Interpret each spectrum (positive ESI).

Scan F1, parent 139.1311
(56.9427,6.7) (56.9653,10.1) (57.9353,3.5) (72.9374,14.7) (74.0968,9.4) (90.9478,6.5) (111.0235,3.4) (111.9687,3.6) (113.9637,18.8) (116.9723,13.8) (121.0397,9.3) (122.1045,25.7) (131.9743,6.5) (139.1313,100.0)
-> Best ion formula, uncertain: C9H16N+. The selected precursor is its M+1 isotope peak. Elutes at 0.4 min.

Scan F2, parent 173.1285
(75.0555,100.0)(C2H7N2O+ loss of C6H10O) (90.9032,5.2) (99.0805,7.3)(C6H11O+ loss of C2H6N2O) (113.9642,6.6) (122.0194,18.8) (123.9452,5.9) (128.9509,9.7) (130.9818,5.8) (144.9969,6.4) (146.9613,12.2) (149.9401,12.7) (150.0145,24.7) (173.1285,99.1)(precursor)
-> Likely formula C8H16N2O2 ([M+H]+, ion C8H17N2O2+). Elutes at 0.4 min.

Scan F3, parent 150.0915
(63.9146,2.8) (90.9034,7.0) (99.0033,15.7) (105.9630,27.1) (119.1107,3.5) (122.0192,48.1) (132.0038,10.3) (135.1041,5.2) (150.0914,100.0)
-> Best ion formula, uncertain: C9H12NO+. Elutes at 0.4 min.

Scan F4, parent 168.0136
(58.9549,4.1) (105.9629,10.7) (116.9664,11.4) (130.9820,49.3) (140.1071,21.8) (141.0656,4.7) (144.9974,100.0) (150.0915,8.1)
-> No confident formula. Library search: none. Elutes at 0.4 min.

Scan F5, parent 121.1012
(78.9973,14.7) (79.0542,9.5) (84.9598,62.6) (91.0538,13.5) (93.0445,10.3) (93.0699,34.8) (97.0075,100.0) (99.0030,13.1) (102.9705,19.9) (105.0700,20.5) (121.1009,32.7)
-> Best ion formula, uncertain: C9H13+. Some main peaks are unassigned, so the spectrum may be mixed. Elutes at 0.4 min.

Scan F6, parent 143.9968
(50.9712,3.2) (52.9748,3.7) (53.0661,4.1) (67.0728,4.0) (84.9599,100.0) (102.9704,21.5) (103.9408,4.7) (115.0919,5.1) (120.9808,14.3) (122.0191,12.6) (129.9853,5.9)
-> Likely inorganic or metal-containing ion. Elutes at 0.4 min.

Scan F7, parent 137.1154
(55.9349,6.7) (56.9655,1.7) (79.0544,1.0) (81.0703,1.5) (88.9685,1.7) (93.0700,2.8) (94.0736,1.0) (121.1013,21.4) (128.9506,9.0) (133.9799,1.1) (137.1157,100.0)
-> Best ion formula, uncertain: C9H14N+. The selected precursor is its M+1 isotope peak. Elutes at 0.5 min.

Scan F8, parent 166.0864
(61.9734,4.7) (84.9599,19.7) (100.9052,4.7) (120.0808,100.0)(C8H10N+ loss of CH2O2) (124.0875,9.0) (131.0500,5.6)(C9H7O+ loss of H2O + NH3) (137.8448,5.5) (142.9670,21.2) (143.0022,14.4) (148.1118,7.5) (166.0864,19.2)(precursor)
-> Likely formula C9H11NO2 ([M+H]+, ion C9H12NO2+). This scan alone may not settle the call. Elutes at 0.5 min.

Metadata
MS platform: Q Exactive
Run type: blank
Method: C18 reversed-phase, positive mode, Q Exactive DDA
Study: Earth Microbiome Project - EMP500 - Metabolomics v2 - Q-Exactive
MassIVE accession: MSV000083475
